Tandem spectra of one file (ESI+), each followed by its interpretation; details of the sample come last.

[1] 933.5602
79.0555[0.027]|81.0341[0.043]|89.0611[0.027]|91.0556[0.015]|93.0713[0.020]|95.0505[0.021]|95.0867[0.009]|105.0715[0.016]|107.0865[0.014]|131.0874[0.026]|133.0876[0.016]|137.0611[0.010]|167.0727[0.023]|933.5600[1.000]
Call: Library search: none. No confident formula. Fragments with one fitting formula: 81.0341 C5H5O+. Retention 3.7 min.

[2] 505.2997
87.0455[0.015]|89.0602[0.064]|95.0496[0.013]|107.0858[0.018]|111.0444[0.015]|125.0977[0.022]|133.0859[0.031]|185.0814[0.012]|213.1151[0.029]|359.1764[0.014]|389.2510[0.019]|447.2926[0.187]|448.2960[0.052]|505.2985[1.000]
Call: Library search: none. No confident formula. Fragments with one fitting formula: 133.0859 C6H13O3+, 111.0444 C6H7O2+, 107.0858 C8H11+, 95.0496 C6H7O+, 89.0602 C4H9O2+. Commonly read as 133.0859 (polyethylene glycol unit), 89.0602 (polyethylene glycol unit), though other structures fit. Retention 3.8 min.

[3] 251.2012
81.0705[0.960] C6H9+|85.0654[0.456] C5H9O+|93.0704[0.714] C7H9+|95.0860[1.000] C7H11+|99.0445[0.365] C5H7O2+|107.0858[0.565] C8H11+|109.0651[0.394] C7H9O+|109.1015[0.827] C8H13+|123.0806[0.534] C8H11O+|123.1171[0.379] C9H15+|125.0962[0.823] C8H13O+|133.1012[0.685] C10H13+|151.1118[0.370] C10H15O+|175.1116[0.390]
Call: Ion C16H27O2+, likely [M+H]+ of C16H26O2; structure open. Retention 3.9 min.

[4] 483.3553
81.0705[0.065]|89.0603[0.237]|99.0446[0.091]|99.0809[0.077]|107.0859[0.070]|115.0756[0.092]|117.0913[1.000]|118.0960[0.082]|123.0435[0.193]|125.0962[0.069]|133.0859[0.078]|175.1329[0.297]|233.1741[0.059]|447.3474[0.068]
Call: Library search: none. Formula candidates: C23H52N2O6P+ 0.09. Fragments with one fitting formula: 133.0859 C6H13O3+, 125.0962 C8H13O+, 117.0913 C6H13O2+, 115.0756 C6H11O2+, 107.0859 C8H11+, 99.0809 C6H11O+, 99.0446 C5H7O2+, 89.0603 C4H9O2+, 81.0705 C6H9+. Commonly read as 89.0603 (polyethylene glycol unit), though other structures fit. Retention 3.9 min.

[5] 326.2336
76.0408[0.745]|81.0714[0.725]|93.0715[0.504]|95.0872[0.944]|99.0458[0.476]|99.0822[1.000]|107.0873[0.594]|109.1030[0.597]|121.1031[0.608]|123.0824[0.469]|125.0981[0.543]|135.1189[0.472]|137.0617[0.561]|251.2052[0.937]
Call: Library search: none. No confident formula. Retention 4.0 min.

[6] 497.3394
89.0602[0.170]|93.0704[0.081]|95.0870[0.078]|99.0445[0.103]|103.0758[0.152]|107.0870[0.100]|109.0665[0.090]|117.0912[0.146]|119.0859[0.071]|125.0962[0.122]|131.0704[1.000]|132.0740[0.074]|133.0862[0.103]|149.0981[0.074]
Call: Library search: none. No confident formula. Fragments with one fitting formula: 133.0862 C6H13O3+, 131.0704 C6H11O3+, 125.0962 C8H13O+, 119.0859 C9H11+, 117.0912 C6H13O2+, 103.0758 C5H11O2+, 99.0445 C5H7O2+, 93.0704 C7H9+, 89.0602 C4H9O2+. Commonly read as 89.0602 (polyethylene glycol unit), though other structures fit. Retention 4.0 min.

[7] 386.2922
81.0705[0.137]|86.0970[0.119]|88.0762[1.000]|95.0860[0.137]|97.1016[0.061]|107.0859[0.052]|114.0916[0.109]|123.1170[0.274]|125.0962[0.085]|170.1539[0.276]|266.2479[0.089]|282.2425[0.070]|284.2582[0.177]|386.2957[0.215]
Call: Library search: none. No confident formula. Fragments with one fitting formula: 125.0962 C8H13O+, 123.1170 C9H15+, 114.0916 C6H12NO+, 107.0859 C8H11+, 97.1016 C7H13+, 95.0860 C7H11+, 88.0762 C4H10NO+, 86.0970 C5H12N+, 81.0705 C6H9+. Retention 4.0 min.

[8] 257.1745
81.0705[0.481] C6H9+|93.0703[0.324] C7H9+|95.0860[1.000] C7H11+|97.0653[0.311] C6H9O+|119.0857[0.458] C9H11+|121.1014[0.516] C9H13+|123.0806[0.368] C8H11O+|133.1013[0.320] C10H13+|143.0703[0.542] C7H11O3+|147.1169[0.367] C11H15+|149.0981[0.373]|175.1481[0.970] C13H19+|221.1535[0.389] C14H21O2+|236.0986[0.307]
Call: Ion C14H25O4+, likely [M+H]+ of C14H24O4; structure open. Retention 4.0 min.

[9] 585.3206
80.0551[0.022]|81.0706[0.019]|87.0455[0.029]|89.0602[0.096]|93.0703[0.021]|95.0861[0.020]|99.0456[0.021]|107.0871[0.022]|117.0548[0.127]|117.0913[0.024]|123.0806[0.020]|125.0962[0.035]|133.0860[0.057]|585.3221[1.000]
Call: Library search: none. No confident formula. Fragments with one fitting formula: 133.0860 C6H13O3+, 125.0962 C8H13O+, 123.0806 C8H11O+, 117.0913 C6H13O2+, 117.0548 C5H9O3+, 95.0861 C7H11+, 93.0703 C7H9+, 89.0602 C4H9O2+, 81.0706 C6H9+. Commonly read as 133.0860 (polyethylene glycol unit), 89.0602 (polyethylene glycol unit), though other structures fit. Retention 4.1 min.

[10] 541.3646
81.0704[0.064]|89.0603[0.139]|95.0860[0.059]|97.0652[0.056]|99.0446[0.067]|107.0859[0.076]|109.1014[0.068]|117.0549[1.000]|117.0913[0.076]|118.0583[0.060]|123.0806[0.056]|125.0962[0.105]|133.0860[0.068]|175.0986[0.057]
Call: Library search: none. No confident formula. Fragments with one fitting formula: 133.0860 C6H13O3+, 125.0962 C8H13O+, 123.0806 C8H11O+, 117.0913 C6H13O2+, 117.0549 C5H9O3+, 109.1014 C8H13+, 107.0859 C8H11+, 99.0446 C5H7O2+, 97.0652 C6H9O+, 95.0860 C7H11+, 89.0603 C4H9O2+, 81.0704 C6H9+. Retention 4.1 min.

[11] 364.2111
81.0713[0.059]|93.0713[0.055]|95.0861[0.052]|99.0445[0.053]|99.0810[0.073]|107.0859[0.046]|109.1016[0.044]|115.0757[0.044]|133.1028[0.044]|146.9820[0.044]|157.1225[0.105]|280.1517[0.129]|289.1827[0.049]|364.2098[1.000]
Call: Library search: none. No confident formula. Fragments with one fitting formula: 157.1225 C9H17O2+, 115.0757 C6H11O2+, 109.1016 C8H13+, 107.0859 C8H11+, 99.0810 C6H11O+, 99.0445 C5H7O2+, 95.0861 C7H11+. Retention 4.1 min.

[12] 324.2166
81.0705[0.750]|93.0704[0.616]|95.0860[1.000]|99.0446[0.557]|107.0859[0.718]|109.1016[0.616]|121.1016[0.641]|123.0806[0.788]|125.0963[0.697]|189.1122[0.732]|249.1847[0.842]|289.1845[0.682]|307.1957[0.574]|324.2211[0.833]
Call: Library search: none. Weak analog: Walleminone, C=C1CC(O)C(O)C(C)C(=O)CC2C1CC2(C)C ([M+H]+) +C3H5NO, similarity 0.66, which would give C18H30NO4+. Formula candidates: C18H30NO4+ 0.77. Under C18H30NO4+: fragment formulas: 249.1847 C16H25O2+, 189.1122 C9H17O4+, 125.0963 C8H13O+, 123.0806 C8H11O+, 121.1016 C9H13+, 109.1016 C8H13+, 107.0859 C8H11+, 99.0446 C5H7O2+, 95.0860 C7H11+, 93.0704 C7H9+, 81.0705 C6H9+. Precursor loses C2H5NO2 to 249.1847. Retention 4.1 min.

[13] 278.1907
81.0705[0.133] C6H9+|91.0547[0.320] C7H7+|95.0860[0.131] C7H11+|105.0702[0.319] C8H9+|107.0859[0.122] C8H11+|109.0652[0.132]|117.0702[0.249] C9H9+|121.1015[0.099] C9H13+|133.1013[0.119] C10H13+|149.0234[0.120]|191.0883[0.150]|233.1326[0.407] C18H17+|261.1891[0.123]|278.1902[1.000] C20H24N+ (precursor)
Call: Ion formula probably C20H24N+. Retention 4.1 min.

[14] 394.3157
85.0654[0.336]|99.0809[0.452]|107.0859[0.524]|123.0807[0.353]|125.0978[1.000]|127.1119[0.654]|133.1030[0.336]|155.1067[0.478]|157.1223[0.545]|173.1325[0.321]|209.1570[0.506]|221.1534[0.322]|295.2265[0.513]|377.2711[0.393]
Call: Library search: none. No confident formula. Fragments with one fitting formula: 173.1325 C13H17+, 157.1223 C9H17O2+, 155.1067 C9H15O2+, 127.1119 C8H15O+, 123.0807 C8H11O+, 107.0859 C8H11+, 99.0809 C6H11O+, 85.0654 C5H9O+. Retention 4.2 min.

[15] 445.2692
89.0602[0.069]|95.0860[0.073] C7H11+|125.0962[0.123] C8H13O+|133.0649[0.153] C9H9O+|149.0234[0.095] C8H5O3+|149.0597[0.290] C9H9O2+|206.0458[0.745]|227.1272[0.101]|240.2321[1.000] C15H30NO+|241.1431[0.078] C13H21O4+|241.2353[0.200]|307.2719[0.189] C17H36N2NaO+|429.2484[0.103]|445.2703[0.491] C20H42N2NaO5S+ (precursor)
Call: Likely CCCCCCCCCCCC(=O)NCCC[N+](C)(C)CC(O)CS(=O)(=O)[O-] or a close isomer (C20H42N2O5S, [M+Na]+). Retention 4.3 min.
Structure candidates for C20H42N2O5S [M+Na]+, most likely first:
CCCCCCCCCCCC(=O)NCCC[N+](C)(C)CC(O)CS(=O)(=O)[O-]: 72%
other: 28%

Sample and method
Listed for the study as a whole: Homo sapiens, environmental samples
MS platform: Orbitrap (Q-Exactive)
Preparation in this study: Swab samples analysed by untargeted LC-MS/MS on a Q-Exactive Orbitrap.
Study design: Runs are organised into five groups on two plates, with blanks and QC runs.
This injection: material: swab
